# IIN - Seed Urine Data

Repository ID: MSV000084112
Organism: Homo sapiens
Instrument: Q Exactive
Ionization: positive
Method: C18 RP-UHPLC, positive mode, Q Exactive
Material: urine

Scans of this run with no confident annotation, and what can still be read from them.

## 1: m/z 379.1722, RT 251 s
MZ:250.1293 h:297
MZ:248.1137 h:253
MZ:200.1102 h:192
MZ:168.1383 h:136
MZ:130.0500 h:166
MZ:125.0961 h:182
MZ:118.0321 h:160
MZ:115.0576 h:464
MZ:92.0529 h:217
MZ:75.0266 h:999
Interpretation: Ion C16H31N2O4S2+, likely [M+H]+ of C16H30N2O4S2; structure open. Confidence 0.81.
Assigned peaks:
75.0266 = C3H7S+
92.0529 = C3H10NS+
115.0576 = C6H11S+
118.0321 = C4H8NOS+
125.0961 = C8H13O+
130.0500 = C5H8NO3+
168.1383 = C10H18NO+
200.1102 = C10H18NOS+
248.1137 = C11H22NOS2+
250.1293 = C11H24NOS2+

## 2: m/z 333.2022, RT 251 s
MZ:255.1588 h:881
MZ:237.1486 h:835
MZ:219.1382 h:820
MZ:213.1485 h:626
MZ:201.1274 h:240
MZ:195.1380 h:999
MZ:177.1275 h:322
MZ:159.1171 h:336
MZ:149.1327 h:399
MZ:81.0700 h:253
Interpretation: Formula candidates: C15H29N2O6+ (97% of fragment height). The first would be C15H28N2O6 as [M+H]+. If C15H29N2O6+: assigned ions: 255.1588 C14H23O4+, 237.1486 C14H21O3+, 219.1382 C14H19O2+, 213.1485 C12H21O3+, 201.1274 C14H17O+, 195.1380 C12H19O2+, 177.1275 C12H17O+, 159.1171 C12H15+, 149.1327 C11H17+, 81.0700 C6H9+.

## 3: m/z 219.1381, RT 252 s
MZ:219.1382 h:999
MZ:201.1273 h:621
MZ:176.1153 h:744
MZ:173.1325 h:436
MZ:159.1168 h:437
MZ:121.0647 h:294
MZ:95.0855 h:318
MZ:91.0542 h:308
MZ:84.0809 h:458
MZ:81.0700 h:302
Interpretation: Neutral losses: H2O to 201.1273, CH2O2 to 173.1325, C2H4O2 to 159.1168. Small ions: 173.1325 C13H17+, 159.1168 C12H15+, 121.0647 C8H9O+, 95.0855 C7H11+, 91.0542 C7H7+, 84.0809 C5H10N+, 81.0700 C6H9+. Commonly read as 91.0542 (benzyl or tropylium), 84.0809 (lysine or pipecolate immonium), though other structures fit.

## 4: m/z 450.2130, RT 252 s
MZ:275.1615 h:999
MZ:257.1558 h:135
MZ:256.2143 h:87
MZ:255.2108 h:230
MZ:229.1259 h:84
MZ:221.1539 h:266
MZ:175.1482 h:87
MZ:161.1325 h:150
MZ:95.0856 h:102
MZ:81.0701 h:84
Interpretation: Small ions: 161.1325 C12H17+, 95.0856 C7H11+, 81.0701 C6H9+.

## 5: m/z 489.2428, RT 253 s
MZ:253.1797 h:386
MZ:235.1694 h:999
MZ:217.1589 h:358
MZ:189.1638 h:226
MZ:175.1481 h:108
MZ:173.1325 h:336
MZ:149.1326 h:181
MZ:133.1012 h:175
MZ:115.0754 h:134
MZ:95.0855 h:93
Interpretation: Small ions: 173.1325 C13H17+, 149.1326 C11H17+, 133.1012 C10H13+, 115.0754 C6H11O2+, 95.0855 C7H11+. Formula candidates: C34H33O3+ (96% of fragment height); C22H37N2O10+ (100% of fragment height).

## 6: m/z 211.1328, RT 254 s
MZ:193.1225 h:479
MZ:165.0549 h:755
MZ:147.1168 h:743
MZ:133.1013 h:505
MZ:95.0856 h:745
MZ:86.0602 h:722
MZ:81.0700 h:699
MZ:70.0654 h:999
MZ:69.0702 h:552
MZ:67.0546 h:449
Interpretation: Neutral losses: H2O to 193.1225, CH2O2 + H2O to 147.1168. Small ions: 147.1168 C11H15+, 133.1013 C10H13+, 95.0856 C7H11+, 81.0700 C6H9+, 69.0702 C5H9+, 67.0546 C5H7+.

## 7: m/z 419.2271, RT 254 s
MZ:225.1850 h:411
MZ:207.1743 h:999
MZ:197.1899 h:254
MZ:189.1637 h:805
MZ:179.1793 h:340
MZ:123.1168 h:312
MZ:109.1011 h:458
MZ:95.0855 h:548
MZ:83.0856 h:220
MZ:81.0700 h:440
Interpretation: Ion C20H35O9+, likely [M+H]+ of C20H34O9; structure open. Confidence 0.86.
Assigned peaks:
81.0700 = C6H9+
83.0856 = C6H11+
95.0855 = C7H11+
109.1011 = C8H13+
123.1168 = C9H15+
179.1793 = C13H23+
189.1637 = C14H21+
197.1899 = C13H25O+
207.1743 = C14H23O+
225.1850 = C14H25O2+

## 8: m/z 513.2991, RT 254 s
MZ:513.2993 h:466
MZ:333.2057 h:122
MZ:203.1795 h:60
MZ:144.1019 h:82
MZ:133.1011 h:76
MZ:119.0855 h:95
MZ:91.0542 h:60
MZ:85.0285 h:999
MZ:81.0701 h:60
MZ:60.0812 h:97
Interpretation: Small ions: 144.1019 C7H14NO2+, 133.1011 C10H13+, 119.0855 C9H11+, 91.0542 C7H7+, 85.0285 C4H5O2+, 81.0701 C6H9+, 60.0812 C3H10N+. Commonly read as 85.0285 (the acylcarnitine marker), though other structures fit. Formula candidates: C26H45N2O6S+ (100% of fragment height).

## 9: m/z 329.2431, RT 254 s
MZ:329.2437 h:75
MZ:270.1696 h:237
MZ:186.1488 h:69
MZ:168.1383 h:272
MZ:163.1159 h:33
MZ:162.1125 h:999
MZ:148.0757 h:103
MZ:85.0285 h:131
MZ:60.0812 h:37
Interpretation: Best ion formula, uncertain: C17H33N2O4+. Confidence 0.68.
Assigned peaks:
85.0285 = C4H5O2+
148.0757 = C9H10NO+
162.1125 = C7H16NO3+
168.1383 = C10H18NO+
186.1488 = C10H20NO2+
270.1696 = C14H24NO4+
329.2437 = precursor
Candidates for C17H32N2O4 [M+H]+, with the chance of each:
C[N+](C)(C)CC(CC(=O)[O-])OC(=O)CC1(CCN)CCCCC1 (in silico) (9%)
CCCCCCCC(=N)CC(=O)OC(CC(=O)[O-])C[N+](C)(C)C (in silico) (5%)
something else (86%)

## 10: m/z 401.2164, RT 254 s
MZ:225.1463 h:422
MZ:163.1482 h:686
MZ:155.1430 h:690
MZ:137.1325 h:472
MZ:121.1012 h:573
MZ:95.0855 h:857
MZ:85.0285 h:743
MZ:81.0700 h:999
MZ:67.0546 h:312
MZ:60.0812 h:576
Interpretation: Best ion formula, uncertain: C20H33O8+. Another ion of the same compound would help confirm this. Confidence 0.55.
Assigned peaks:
67.0546 = C5H7+
81.0700 = C6H9+
85.0285 = C4H5O2+
95.0855 = C7H11+
121.1012 = C9H13+
137.1325 = C10H17+
155.1430 = C10H19O+
163.1482 = C12H19+

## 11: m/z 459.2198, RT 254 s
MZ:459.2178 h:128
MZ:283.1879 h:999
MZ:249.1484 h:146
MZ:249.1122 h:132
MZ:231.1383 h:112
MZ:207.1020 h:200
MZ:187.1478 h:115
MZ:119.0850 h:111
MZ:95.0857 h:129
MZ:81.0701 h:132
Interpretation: Ion C20H36NaO10+, likely [M+Na]+ of C20H36O10; structure open. A better scan would help confirm this. Confidence 0.77.
Assigned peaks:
81.0701 = C6H9+
95.0857 = C7H11+
119.0850 = C9H11+
187.1478 = C14H19+
207.1020 = C12H15O3+
231.1383 = C15H19O2+
249.1122 = C14H17O4+
249.1484 = C15H21O3+
283.1879 = C14H28NaO4+
459.2178 = precursor

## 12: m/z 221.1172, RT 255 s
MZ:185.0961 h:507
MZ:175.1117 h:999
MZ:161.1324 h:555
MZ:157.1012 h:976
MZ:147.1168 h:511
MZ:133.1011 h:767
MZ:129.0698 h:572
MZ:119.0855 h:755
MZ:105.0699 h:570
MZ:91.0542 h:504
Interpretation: Neutral losses: 2 H2O to 185.0961, CH2O2 to 175.1117, CH2O2 + H2O to 157.1012, C2H2O3 to 147.1168. Small ions: 161.1324 C12H17+, 157.1012 C12H13+, 147.1168 C11H15+, 133.1011 C10H13+, 129.0698 C10H9+, 119.0855 C9H11+, 105.0699 C8H9+, 91.0542 C7H7+. Commonly read as 91.0542 (benzyl or tropylium), though other structures fit.

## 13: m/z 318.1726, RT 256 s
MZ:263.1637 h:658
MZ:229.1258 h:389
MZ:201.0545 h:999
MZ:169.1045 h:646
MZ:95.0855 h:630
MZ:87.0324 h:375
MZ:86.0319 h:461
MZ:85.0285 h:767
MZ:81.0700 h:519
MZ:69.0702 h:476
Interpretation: Composition C15H28NO4S+; not identified further. Likely class: Carboxylic acids and derivatives. A better scan would help confirm this. Confidence 0.93.
Assigned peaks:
69.0702 = C5H9+
81.0700 = C6H9+
85.0285 = C4H5O2+
95.0855 = C7H11+
169.1045 = C10H17S+
229.1258 = C12H21O2S+

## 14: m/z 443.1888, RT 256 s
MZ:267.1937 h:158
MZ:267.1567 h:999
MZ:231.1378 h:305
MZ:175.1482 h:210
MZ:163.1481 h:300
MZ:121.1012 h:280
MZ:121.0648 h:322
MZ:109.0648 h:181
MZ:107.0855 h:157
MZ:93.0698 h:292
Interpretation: Neutral losses: C6H8O6 to 267.1567. Small ions: 163.1481 C12H19+, 121.1012 C9H13+, 121.0648 C8H9O+, 109.0648 C7H9O+, 107.0855 C8H11+, 93.0698 C7H9+. Formula candidates: C19H32NaO10+ (100% of fragment height).

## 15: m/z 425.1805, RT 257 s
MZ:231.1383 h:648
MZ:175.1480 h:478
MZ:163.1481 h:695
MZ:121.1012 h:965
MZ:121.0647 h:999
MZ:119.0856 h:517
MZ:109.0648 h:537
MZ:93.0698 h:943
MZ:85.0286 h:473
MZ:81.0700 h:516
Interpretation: Best ion formula, uncertain: C21H29O9+. Confidence 0.89.
Assigned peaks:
81.0700 = C6H9+
85.0286 = C4H5O2+
93.0698 = C7H9+
109.0648 = C7H9O+
119.0856 = C9H11+
121.0647 = C8H9O+
121.1012 = C9H13+
163.1481 = C12H19+
175.1480 = C13H19+
231.1383 = C15H19O2+

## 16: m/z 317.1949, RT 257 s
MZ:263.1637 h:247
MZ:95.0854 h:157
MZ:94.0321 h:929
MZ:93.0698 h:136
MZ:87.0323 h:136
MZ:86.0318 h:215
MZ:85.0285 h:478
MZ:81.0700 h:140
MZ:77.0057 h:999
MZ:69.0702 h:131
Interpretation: Best ion formula, uncertain: C16H29O6+. A better scan would help confirm this. Some main peaks are unassigned, so the spectrum may be mixed.

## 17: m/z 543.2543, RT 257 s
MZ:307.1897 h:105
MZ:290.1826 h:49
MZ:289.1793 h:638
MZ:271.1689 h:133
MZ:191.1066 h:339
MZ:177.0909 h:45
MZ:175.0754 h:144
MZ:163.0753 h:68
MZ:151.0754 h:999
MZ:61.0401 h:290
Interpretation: Formula candidates: C25H39N2O11+ (100% of fragment height).

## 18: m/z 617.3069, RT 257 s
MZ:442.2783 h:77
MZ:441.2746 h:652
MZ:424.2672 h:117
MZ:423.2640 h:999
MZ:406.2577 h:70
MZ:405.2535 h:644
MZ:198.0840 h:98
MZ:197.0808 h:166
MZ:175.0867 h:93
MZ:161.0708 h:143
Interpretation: Best ion formula, uncertain: C32H45N2O10+. Confidence 0.55.
Assigned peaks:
161.0708 = C9H9N2O+
175.0867 = C10H11N2O+
197.0808 = C10H13O4+
405.2535 = C26H33N2O2+
423.2640 = C26H35N2O3+
441.2746 = C26H37N2O4+

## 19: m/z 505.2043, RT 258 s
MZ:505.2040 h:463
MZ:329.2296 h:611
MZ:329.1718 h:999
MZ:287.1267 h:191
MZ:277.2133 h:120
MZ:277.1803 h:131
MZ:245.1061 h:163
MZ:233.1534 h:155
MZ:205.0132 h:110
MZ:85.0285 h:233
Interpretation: Ion C24H34NaO10+, likely [M+Na]+ of C24H34O10; structure open. A better scan would help confirm this. Confidence 0.75.
Assigned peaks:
85.0285 = C4H5O2+
233.1534 = C15H21O2+
277.1803 = C17H25O3+
277.2133 = C16H30NaO2+
329.1718 = C18H26NaO4+
505.2040 = precursor

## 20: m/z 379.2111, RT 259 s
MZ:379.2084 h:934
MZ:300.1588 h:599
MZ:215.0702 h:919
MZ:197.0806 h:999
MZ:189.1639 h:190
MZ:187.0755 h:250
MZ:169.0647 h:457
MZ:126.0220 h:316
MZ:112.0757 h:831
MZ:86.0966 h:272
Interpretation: Small ions: 112.0757 C6H10NO+, 86.0966 C5H12N+. Commonly read as 86.0966 (leucine or isoleucine immonium), though other structures fit.

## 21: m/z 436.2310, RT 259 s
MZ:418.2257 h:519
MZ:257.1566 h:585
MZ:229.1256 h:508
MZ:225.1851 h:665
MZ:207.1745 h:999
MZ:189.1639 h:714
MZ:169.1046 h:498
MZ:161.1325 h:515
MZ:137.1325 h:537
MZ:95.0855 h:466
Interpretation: Small ions: 161.1325 C12H17+, 137.1325 C10H17+, 95.0855 C7H11+.

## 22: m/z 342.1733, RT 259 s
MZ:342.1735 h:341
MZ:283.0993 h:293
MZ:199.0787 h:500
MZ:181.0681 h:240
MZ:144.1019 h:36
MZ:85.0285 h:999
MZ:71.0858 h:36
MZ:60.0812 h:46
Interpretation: Composition C17H28NO4S+; not identified further. A better scan would help confirm this. Confidence 0.91.
Assigned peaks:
60.0812 = C3H10N+
85.0285 = C4H5O2+
181.0681 = C10H13OS+
199.0787 = C10H15O2S+
283.0993 = C14H19O4S+
342.1735 = precursor

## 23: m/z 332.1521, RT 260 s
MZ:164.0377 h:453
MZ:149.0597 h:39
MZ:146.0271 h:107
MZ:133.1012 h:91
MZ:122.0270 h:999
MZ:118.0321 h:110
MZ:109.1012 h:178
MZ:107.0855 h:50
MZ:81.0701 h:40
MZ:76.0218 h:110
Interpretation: Ion C15H26NO5S+, likely [M+H]+ of C15H25NO5S; structure open. Likely class: Carboxylic acids and derivatives. Confidence 0.90.
Assigned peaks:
76.0218 = C2H6NS+
107.0855 = C8H11+
109.1012 = C8H13+
118.0321 = C4H8NOS+
122.0270 = C3H8NO2S+
133.1012 = C10H13+
146.0271 = C5H8NO2S+
164.0377 = C5H10NO3S+

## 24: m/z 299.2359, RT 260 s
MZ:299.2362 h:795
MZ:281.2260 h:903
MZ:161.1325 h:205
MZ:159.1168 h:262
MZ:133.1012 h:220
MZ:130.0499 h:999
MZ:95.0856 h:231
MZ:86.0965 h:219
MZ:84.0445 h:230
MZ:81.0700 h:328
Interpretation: Neutral losses: H2O to 281.2260. Small ions: 161.1325 C12H17+, 159.1168 C12H15+, 133.1012 C10H13+, 95.0856 C7H11+, 86.0965 C5H12N+, 84.0445 C4H6NO+, 81.0700 C6H9+. Commonly read as 86.0965 (leucine or isoleucine immonium), 84.0445 (glutamate or glutamine fragment), though other structures fit.

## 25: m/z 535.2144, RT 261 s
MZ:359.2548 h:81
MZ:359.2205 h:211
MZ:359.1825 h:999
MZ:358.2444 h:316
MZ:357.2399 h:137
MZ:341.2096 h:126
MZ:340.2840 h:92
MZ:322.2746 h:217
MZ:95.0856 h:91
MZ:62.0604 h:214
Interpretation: Ion C25H36NaO11+, likely [M+Na]+ of C25H36O11; structure open. Confidence 0.85.
Assigned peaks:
95.0856 = C7H11+
357.2399 = C21H34NaO3+
359.1825 = C19H28NaO5+

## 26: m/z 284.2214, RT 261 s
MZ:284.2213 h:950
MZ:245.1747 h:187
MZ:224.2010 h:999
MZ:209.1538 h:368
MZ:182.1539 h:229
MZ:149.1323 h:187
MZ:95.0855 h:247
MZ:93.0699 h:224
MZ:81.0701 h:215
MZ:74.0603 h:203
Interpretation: Best ion formula, uncertain: C16H30NO3+. Another ion of the same compound would help confirm this. Confidence 0.68.
Assigned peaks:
74.0603 = C3H8NO+
81.0701 = C6H9+
93.0699 = C7H9+
95.0855 = C7H11+
149.1323 = C11H17+
182.1539 = C11H20NO+
209.1538 = C13H21O2+
224.2010 = C14H26NO+
284.2213 = precursor

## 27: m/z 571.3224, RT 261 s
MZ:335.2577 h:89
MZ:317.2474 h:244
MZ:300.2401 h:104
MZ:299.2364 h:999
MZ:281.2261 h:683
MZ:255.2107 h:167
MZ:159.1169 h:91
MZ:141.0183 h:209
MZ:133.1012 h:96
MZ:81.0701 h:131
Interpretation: Small ions: 159.1169 C12H15+, 133.1012 C10H13+, 81.0701 C6H9+. Formula candidates: C28H47N2O10+ (100% of fragment height).

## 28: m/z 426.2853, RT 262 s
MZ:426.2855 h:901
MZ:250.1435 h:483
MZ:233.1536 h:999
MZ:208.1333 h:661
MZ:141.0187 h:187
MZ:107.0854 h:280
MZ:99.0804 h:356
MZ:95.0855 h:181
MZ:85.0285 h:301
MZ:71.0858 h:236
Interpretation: A weak lead: CAR 16:3;O2, C23H39NO6, [M+H]+. Confidence 0.71.
Assigned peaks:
71.0858 = C5H11+
85.0285 = C4H5O2+
95.0855 = C7H11+
99.0804 = C6H11O+
107.0854 = C8H11+
141.0187 = C6H5O4+
208.1333 = C12H18NO2+
233.1536 = C15H21O2+
250.1435 = C14H20NO3+
426.2855 = precursor

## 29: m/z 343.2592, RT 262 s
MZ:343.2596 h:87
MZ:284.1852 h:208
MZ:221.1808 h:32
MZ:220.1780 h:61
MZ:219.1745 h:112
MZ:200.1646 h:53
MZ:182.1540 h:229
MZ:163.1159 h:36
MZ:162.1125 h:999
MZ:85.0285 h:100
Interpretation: Best ion formula, uncertain: C18H35N2O4+. Confidence 0.51.
Assigned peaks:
85.0285 = C4H5O2+
162.1125 = C7H16NO3+
182.1540 = C11H20NO+
200.1646 = C11H22NO2+
219.1745 = C15H23O+
284.1852 = C15H26NO4+
343.2596 = precursor

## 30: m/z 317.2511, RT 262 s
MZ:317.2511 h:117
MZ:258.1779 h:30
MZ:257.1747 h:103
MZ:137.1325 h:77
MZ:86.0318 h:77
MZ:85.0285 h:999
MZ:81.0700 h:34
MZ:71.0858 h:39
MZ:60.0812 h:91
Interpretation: Composition C17H34NO4+; not identified further. Likely class: Fatty Acyls. What was isolated is the M+1 isotope of that ion. Confidence 0.94.

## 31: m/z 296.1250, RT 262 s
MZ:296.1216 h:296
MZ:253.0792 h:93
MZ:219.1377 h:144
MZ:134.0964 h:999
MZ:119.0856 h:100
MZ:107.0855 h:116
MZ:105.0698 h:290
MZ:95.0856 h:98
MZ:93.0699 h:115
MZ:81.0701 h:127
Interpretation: Tentatively Norfluoxetine, NCCC(Oc1ccc(C(F)(F)F)cc1)c1ccccc1 (C16H16F3NO, [M+H]+). Likely class: Benzene and substituted derivatives. Confidence 0.58.
Assigned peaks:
81.0701 = C6H9+
93.0699 = C7H9+
95.0856 = C7H11+
105.0698 = C8H9+
107.0855 = C8H11+
119.0856 = C9H11+
134.0964 = C9H12N+
Candidates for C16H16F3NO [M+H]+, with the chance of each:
Norfluoxetine, NCCC(Oc1ccc(C(F)(F)F)cc1)c1ccccc1 (58%)
NCCC(Oc1cccc(C(F)(F)F)c1)c1ccccc1 (in silico) (3%)
something else (39%)

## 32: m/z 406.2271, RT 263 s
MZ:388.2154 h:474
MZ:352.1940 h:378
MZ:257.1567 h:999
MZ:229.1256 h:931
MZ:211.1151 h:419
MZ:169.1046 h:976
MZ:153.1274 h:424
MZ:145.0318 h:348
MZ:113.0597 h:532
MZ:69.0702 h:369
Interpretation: Small ions: 153.1274 C10H17O+, 113.0597 C6H9O2+, 69.0702 C5H9+.

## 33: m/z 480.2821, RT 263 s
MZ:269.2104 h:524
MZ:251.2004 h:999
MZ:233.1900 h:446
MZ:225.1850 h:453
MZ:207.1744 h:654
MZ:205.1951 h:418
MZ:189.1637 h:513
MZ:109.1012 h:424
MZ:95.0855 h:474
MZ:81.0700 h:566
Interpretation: Best ion formula, uncertain: C22H42NO10+. A better scan would help confirm this. Confidence 0.68.
Assigned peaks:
81.0700 = C6H9+
95.0855 = C7H11+
109.1012 = C8H13+
189.1637 = C14H21+
205.1951 = C15H25+
207.1744 = C14H23O+
225.1850 = C14H25O2+
233.1900 = C16H25O+
251.2004 = C16H27O2+
269.2104 = C16H29O3+

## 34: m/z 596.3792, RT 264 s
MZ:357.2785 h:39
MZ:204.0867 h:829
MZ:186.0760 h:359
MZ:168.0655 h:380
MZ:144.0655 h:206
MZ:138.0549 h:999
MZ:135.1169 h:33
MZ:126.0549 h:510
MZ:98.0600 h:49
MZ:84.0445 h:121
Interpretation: Tentatively CC(=O)NC1C(OC2CC3C4CCC(C(C)CCC(=O)O)C4(C)CCC3C3(C)CCC(O)CC23)OC(CO)C(O)C1O or a related isomer (C32H53NO9, [M+H]+). Likely class: Steroids and steroid derivatives. Confidence 0.52.
Assigned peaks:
84.0445 = C4H6NO+
98.0600 = C5H8NO+
126.0549 = C6H8NO2+
138.0549 = C7H8NO2+
144.0655 = C6H10NO3+
168.0655 = C8H10NO3+
186.0760 = C8H12NO4+
204.0867 = C8H14NO5+
Candidates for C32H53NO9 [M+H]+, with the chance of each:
CC(=O)NC1C(OC2CC3C4CCC(C(C)CCC(=O)O)C4(C)CCC3C3(C)CCC(O)CC23)OC(CO)C(O)C1O (11%)
CC(=O)NC1C(OC2CCC3(C)C(C2)CC(O)C2C3CCC3(C)C(C(C)CCC(=O)O)CCC23)OC(CO)C(O)C1O (8%)
CC(=O)NC1C(OC2CC3CC(O)CCC3(C)C3CCC4(C)C(C(C)CCC(=O)O)CCC4C23)OC(CO)C(O)C1O (5%)
CC(=O)NC1C(OC2CCC3(C)C(CCC4C3CC(O)C3(C)C(C(C)CCC(=O)O)CCC43)C2)OC(CO)C(O)C1O (5%)
CC(=O)NC1C(OC2CCC3(C)C(C2)C(O)CC2C4CCC(C(C)CCC(=O)O)C4(C)CCC23)OC(CO)C(O)C1O (4%)
something else (67%)
